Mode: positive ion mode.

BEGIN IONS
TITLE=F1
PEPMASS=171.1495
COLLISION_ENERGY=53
55.0544 14 C4H7+
57.0574 13
67.0544 50 C5H7+
68.0496 33 C4H6N+
70.0652 14 C4H8N+
72.0445 50 C3H6NO+
74.0712 15
83.0856 22 C6H11+
89.0711 40 C3H9N2O+
108.0807 14 C7H10N+
109.1013 74 C8H13+
125.0964 13 C8H13O+
125.1075 100 C7H13N2+
126.0917 29 C7H12NO+
142.0866 13
154.0862 23
154.0978 39
171.1493 45 C9H19N2O+ precursor
END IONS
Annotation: Ion C9H19N2O+, likely [M+H]+ of C9H18N2O; structure open. The spectrum may be mixed. Retention 31.6 min.

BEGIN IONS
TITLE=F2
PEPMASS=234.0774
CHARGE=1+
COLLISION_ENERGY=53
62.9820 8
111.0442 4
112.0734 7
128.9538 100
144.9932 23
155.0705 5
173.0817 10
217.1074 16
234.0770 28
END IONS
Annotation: Ion formula probably C7H17NNaO4S+. Much of the strong signal is not assigned to this ion. Retention 31.6 min.

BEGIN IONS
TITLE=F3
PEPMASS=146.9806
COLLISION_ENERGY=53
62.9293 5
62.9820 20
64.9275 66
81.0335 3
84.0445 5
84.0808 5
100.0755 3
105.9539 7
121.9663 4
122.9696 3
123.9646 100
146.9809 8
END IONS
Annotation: Reads as inorganic or metal-containing ion. Retention 31.6 min.

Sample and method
Study organism: Mus musculus
Acquired on: Thermo Q Exactive Orbitrap
Run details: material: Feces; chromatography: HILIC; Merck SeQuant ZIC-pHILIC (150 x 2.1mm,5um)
Dataset: Human to mouse microbiota transfer model demonstrates disease-modifying effects of the short-chain fatty acid biotherapy modified microbiota
